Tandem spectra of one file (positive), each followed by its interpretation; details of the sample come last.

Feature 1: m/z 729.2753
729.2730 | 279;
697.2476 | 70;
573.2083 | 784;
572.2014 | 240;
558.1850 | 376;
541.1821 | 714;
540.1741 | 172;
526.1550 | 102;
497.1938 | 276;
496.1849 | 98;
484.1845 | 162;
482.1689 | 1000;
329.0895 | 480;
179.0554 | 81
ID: C36H42N4NaO11+; most likely C36H42N4O11 as [M+Na]+. No structure assigned. Another ion of the same compound would help confirm this. Confidence 0.71. Observed at 3.2 min.

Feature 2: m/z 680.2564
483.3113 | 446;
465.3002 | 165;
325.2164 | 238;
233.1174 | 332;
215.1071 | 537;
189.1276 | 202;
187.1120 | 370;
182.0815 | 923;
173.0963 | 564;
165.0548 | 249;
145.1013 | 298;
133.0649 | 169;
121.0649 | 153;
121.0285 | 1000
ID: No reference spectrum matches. Formula candidates: C32H42NO15+ (94% of fragment height). The first would be C32H38O15 as [M+NH4]+. Small ions: 145.1013 C11H13+, 121.0649 C8H9O+. Observed at 3.2 min.

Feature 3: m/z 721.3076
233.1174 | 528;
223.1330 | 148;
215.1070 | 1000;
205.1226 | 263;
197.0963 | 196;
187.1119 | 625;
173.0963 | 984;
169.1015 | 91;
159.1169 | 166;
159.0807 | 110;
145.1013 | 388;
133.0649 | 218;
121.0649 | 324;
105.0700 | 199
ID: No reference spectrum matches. Formula candidates: C36H49O15+ (100% of fragment height). The first would be C36H48O15 as [M+H]+. Small ions: 169.1015 C13H13+, 159.1169 C12H15+, 145.1013 C11H13+, 121.0649 C8H9O+, 105.0700 C8H9+. Observed at 3.4 min.

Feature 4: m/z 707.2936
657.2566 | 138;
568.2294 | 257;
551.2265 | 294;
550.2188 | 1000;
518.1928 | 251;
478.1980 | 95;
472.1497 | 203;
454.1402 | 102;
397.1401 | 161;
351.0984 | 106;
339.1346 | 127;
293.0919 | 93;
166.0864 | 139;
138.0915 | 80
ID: C36H43N4O11+; most likely C36H42N4O11 as [M+H]+. No structure assigned. Confidence 0.76. Observed at 3.2 min.

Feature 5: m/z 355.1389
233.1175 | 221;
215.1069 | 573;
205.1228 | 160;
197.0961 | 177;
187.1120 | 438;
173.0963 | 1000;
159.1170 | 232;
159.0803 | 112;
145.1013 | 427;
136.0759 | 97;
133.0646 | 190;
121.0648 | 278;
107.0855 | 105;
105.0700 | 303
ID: C17H23O8+; most likely C17H22O8 as [M+H]+. No structure assigned. Confidence 0.86. Observed at 3.4 min.

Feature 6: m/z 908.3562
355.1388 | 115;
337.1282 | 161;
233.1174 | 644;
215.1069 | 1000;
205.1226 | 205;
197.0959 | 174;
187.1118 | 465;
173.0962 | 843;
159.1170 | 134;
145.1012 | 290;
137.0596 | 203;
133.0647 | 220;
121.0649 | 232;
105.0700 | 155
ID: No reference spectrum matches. No formula scored well. Small ions: 159.1170 C12H15+, 145.1012 C11H13+, 121.0649 C8H9O+, 105.0700 C8H9+. Observed at 3.1 min.

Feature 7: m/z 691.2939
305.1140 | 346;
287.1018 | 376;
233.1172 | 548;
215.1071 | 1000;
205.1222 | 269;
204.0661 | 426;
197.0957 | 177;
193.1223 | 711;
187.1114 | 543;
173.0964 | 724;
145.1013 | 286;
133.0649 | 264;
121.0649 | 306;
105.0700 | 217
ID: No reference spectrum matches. Formula candidates: C30H47N2O16+ (97% of fragment height). Small ions: 145.1013 C11H13+, 121.0649 C8H9O+, 105.0700 C8H9+. Observed at 3.3 min.

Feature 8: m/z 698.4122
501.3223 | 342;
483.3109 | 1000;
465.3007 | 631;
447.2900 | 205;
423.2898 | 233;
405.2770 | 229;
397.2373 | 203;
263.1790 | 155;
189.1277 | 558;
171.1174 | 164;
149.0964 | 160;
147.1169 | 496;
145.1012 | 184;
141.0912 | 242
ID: The ion is C36H60NO12+. Confidence 0.99. Observed at 3.3 min.

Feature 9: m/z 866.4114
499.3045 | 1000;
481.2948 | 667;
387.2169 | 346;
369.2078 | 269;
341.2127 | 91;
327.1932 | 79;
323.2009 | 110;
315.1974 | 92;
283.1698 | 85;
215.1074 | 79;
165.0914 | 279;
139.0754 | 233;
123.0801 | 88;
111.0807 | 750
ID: Ion formula probably C42H64N3O14S+. Confidence 0.61. Observed at 3.4 min.
Possible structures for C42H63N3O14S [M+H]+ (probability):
- 15% CC(=O)OC(C)(C)C(CC(=O)C(C)(O)C1C(O)CC2(C)C3CC=C4C(CC(O)C(=O)C4(C)C)C3(C)C(=O)CC12C)SCC(NC(=O)CCC(N)C(=O)O)C(=O)NCC(=O)O (in silico)
- 85% none of these

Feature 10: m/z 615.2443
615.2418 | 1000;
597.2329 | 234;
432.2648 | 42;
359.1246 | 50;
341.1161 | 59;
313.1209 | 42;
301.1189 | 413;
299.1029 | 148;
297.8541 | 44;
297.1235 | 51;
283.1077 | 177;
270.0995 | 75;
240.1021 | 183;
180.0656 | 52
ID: Ion formula probably C30H40NaO12+. Another ion of the same compound would help confirm this. Observed at 3.3 min.

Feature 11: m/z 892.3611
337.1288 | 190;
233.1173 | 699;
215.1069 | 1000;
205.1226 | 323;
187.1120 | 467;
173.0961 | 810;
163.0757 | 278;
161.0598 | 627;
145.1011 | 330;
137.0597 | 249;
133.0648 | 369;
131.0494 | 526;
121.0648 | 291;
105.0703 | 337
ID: Ion formula probably C43H58NO19+. Confidence 0.81. Observed at 3.3 min.

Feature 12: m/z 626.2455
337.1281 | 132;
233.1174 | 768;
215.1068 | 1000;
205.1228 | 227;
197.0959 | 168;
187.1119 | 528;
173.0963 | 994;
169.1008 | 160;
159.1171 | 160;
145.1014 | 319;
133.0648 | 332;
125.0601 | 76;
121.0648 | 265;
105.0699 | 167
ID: Ion formula probably C29H40NO14+. Confidence 0.69. Observed at 3.3 min.

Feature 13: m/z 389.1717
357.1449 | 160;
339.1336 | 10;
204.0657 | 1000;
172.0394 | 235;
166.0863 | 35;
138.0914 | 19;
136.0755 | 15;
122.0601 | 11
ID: C20H25N2O6+; most likely C20H24N2O6 as [M+H]+. No structure assigned. Confidence 0.74. Observed at 3.0 min.

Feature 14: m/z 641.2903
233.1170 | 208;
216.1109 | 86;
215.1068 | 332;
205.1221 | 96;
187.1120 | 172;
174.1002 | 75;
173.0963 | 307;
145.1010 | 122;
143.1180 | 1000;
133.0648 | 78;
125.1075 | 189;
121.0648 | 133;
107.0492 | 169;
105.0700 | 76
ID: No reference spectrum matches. No formula scored well. Small ions: 145.1010 C11H13+, 143.1180 C7H15N2O+, 125.1075 C7H13N2+, 121.0648 C8H9O+, 107.0492 C7H7O+, 105.0700 C8H9+. Observed at 3.3 min.

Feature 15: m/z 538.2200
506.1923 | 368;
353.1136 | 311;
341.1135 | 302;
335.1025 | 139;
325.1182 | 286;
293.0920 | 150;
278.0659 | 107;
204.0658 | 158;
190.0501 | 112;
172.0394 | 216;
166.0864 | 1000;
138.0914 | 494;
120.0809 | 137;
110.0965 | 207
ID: C28H32N3O8+; most likely C28H31N3O8 as [M+H]+. No structure assigned. Confidence 0.82. Observed at 3.1 min.

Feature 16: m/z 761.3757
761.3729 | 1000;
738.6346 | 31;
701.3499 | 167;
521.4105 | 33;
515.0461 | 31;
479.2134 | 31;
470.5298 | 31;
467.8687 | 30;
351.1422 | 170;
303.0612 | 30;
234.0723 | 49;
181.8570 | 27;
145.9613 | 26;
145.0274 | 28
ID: C38H58NaO14+; most likely C38H58O14 as [M+Na]+. No structure assigned. Class: Steroids and steroid derivatives. A better scan would help confirm this. Confidence 0.88. Observed at 3.2 min.

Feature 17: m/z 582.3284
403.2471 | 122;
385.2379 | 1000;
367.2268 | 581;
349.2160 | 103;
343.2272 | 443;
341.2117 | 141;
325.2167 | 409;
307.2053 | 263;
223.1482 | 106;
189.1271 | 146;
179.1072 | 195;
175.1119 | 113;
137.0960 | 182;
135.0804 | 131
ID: Tentatively CC(=O)C1C(O)CC2(C)C3CC=C4C(CC(OC5OC(CO)C(O)C(O)C5O)C(=O)C4(C)C)C3(C)C(=O)CC12C or a related isomer (C30H44O10, [M+NH4]+). Class: Steroids and steroid derivatives. Confidence 0.51. Observed at 3.0 min.
Possible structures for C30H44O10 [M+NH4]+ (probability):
- 39% CC(=O)C1C(O)CC2(C)C3CC=C4C(CC(OC5OC(CO)C(O)C(O)C5O)C(=O)C4(C)C)C3(C)C(=O)CC12C
- 61% none of these

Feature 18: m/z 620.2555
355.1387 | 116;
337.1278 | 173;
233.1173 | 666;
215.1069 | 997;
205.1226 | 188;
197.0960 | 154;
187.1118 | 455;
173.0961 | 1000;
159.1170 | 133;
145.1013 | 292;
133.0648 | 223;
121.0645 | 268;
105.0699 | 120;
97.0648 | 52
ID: C27H42NO15+; most likely C27H38O15 as [M+NH4]+. No structure assigned. Confidence 0.73. Observed at 3.2 min.

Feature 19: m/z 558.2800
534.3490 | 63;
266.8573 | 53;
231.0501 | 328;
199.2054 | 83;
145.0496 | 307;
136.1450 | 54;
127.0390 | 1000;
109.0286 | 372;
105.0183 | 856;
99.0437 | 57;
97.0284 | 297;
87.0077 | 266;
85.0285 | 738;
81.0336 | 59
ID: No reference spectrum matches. No formula scored well. Small ions: 127.0390 C6H7O3+, 109.0286 C6H5O2+, 105.0183 C3H5O4+, 97.0284 C5H5O2+, 87.0077 C3H3O3+, 85.0285 C4H5O2+, 81.0336 C5H5O+. Observed at 3.2 min.

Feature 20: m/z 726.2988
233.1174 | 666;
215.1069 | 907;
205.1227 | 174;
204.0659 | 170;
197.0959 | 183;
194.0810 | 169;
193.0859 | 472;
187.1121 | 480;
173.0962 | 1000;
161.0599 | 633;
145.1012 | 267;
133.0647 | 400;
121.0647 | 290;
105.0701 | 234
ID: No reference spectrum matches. Formula candidates: C34H48NO16+ (100% of fragment height). The first would be C34H44O16 as [M+NH4]+. Small ions: 145.1012 C11H13+, 121.0647 C8H9O+, 105.0701 C8H9+. Observed at 3.3 min.

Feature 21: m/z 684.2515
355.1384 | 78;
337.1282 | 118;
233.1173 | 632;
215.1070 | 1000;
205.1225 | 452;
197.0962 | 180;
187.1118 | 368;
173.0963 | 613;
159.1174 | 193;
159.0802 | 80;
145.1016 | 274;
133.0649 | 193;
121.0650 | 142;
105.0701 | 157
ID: Ion formula probably C31H42NO16+. Confidence 0.66. Observed at 3.3 min.

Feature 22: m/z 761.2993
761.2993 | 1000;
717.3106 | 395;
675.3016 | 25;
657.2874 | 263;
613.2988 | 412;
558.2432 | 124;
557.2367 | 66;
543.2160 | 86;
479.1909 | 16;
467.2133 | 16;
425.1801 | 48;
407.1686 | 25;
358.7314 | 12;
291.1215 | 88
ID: C36H50NaO16+; most likely C36H50O16 as [M+Na]+. No structure assigned. Confidence 0.88. Observed at 3.4 min.

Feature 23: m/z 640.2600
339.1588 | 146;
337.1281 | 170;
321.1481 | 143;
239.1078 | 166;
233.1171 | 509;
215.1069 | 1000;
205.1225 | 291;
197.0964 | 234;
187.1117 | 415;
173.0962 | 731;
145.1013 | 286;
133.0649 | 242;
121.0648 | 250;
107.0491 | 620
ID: C30H42NO14+; most likely C30H38O14 as [M+NH4]+. No structure assigned. Confidence 0.81. Observed at 3.3 min.

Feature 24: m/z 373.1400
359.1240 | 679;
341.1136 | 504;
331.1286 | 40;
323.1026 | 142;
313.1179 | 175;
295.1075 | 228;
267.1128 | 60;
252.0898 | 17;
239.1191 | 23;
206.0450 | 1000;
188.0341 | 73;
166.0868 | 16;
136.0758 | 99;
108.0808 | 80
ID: C19H21N2O6+; most likely C19H20N2O6 as [M+H]+. No structure assigned. Confidence 0.86. Observed at 3.1 min.

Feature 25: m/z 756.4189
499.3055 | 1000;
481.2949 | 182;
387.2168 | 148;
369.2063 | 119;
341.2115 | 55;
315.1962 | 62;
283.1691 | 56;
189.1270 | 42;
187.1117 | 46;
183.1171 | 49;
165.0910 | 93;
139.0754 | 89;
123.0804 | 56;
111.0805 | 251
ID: C38H62NO14+; most likely C38H58O14 as [M+NH4]+. No structure assigned. Class: Steroids and steroid derivatives. Confidence 0.72. Observed at 3.2 min.
Possible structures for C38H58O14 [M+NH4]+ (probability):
- 10% CC(=O)OC(C)(C)C=CC(=O)C(C)(O)C1C(O)CC2(C)C3C(O)C=C4C(CC(OC5OC(CO)C(O)C(O)C5O)C(O)C4(C)C)C3(C)C(=O)CC12C (in silico)
- 90% none of these

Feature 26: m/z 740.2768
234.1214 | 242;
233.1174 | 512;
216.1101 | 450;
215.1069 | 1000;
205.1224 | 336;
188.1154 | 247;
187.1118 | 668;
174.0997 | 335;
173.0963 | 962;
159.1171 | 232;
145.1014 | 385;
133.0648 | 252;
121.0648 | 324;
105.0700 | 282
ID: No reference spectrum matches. No formula scored well. Small ions: 159.1171 C12H15+, 145.1014 C11H13+, 121.0648 C8H9O+, 105.0700 C8H9+. Observed at 3.3 min.

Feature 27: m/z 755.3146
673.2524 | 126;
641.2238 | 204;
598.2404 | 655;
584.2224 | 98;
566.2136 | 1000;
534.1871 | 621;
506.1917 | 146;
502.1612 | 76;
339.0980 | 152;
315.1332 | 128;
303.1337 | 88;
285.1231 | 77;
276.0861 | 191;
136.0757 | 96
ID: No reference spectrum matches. No formula scored well. Small ions: 136.0757 C8H10NO+. Observed at 3.1 min.

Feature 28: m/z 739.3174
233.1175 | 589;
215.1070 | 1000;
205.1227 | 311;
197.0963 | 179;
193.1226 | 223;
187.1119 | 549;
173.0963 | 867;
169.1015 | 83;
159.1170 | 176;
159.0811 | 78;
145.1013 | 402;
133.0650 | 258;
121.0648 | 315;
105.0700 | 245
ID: Ion formula probably C36H51O16+. Another ion of the same compound would help confirm this. Confidence 0.88. Observed at 3.3 min.

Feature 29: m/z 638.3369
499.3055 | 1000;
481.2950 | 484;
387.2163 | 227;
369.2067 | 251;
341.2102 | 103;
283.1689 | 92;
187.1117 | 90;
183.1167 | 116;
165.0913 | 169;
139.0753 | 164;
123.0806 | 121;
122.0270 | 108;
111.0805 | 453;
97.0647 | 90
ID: C33H52NO9S+; most likely C33H51NO9S as [M+H]+. No structure assigned. Confidence 0.76. Observed at 3.0 min.
Possible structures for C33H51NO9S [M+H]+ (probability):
- 14% CC1(C)C(=O)C(O)CC2C1=CCC1C2(C)C(=O)CC2(C)C(C(C)(O)C(=O)CC(SCC(N)C(=O)O)C(C)(C)O)C(O)CC12C (in silico)
- 86% none of these

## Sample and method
Organism: Cucumis melo
Mass spectrometer: q-exactive
Sample metadata: treatment: untreated seeds (control); material: leaf; time: 45 days plant
Title: Bacterized plants 2 - control and 3610
Repository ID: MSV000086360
